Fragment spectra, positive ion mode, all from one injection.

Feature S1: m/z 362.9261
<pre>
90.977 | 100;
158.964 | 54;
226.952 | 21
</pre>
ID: Likely inorganic or metal-containing ion. RT 0.6 min.

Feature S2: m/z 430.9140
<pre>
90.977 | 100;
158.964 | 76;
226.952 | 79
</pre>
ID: Reads as salt cluster ion (C6H6O12Na7+). RT 0.6 min.

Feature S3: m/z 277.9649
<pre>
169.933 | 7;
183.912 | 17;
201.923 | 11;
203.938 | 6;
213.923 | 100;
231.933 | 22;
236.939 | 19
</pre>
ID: Likely inorganic or metal-containing ion. RT 2.9 min.

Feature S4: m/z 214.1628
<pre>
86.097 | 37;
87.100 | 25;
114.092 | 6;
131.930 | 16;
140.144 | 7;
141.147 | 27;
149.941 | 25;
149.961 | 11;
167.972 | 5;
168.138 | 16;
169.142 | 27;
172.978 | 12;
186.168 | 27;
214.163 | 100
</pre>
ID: Precursor loses CO to 186.168, CH3NO to 169.142. Low-mass fragments fit 140.144 C9H18N+, 86.097 C5H12N+. Often a marker: 86.097 (leucine or isoleucine immonium); isomers are possible. No formula scored well. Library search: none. RT 3.2 min.

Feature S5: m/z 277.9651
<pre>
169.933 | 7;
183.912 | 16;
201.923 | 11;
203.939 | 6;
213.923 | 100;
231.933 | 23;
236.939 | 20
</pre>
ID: Likely inorganic or metal-containing ion. RT 3.6 min.

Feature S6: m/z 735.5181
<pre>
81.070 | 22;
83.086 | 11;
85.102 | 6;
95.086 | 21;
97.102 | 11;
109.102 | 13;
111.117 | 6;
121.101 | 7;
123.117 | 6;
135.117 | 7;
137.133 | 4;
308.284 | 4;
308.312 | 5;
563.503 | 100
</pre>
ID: Ion formula probably C39H76O10P+. Likely class: Glycerophospholipids. RT 6.3 min.
Fragment ions: m/z 81.070 C6H9+ | m/z 83.086 C6H11+ | m/z 85.102 C6H13+ | m/z 95.086 C7H11+ | m/z 97.102 C7H13+ | m/z 109.102 C8H13+ | m/z 111.117 C8H15+ | m/z 121.101 C9H13+ | m/z 123.117 C9H15+ | m/z 135.117 C10H15+ | m/z 137.133 C10H17+ | m/z 563.503 C36H67O4+ loss of C3H9O6P

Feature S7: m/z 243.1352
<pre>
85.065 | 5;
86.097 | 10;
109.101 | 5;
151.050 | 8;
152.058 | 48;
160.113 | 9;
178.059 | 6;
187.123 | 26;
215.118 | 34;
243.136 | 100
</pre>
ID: Low-mass fragments fit 109.101 C8H13+, 86.097 C5H12N+, 85.065 C5H9O+. Often a marker: 86.097 (leucine or isoleucine immonium); isomers are possible. No formula scored well. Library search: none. RT 6.5 min.

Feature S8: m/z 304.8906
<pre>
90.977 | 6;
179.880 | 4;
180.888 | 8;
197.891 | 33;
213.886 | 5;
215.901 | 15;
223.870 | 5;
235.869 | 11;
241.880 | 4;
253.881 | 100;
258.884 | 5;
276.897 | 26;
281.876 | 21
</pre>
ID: Likely inorganic or metal-containing ion. RT 9.1 min.

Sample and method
Mass spectrometer: Q Exactive
Sample metadata: run type: blank
Study: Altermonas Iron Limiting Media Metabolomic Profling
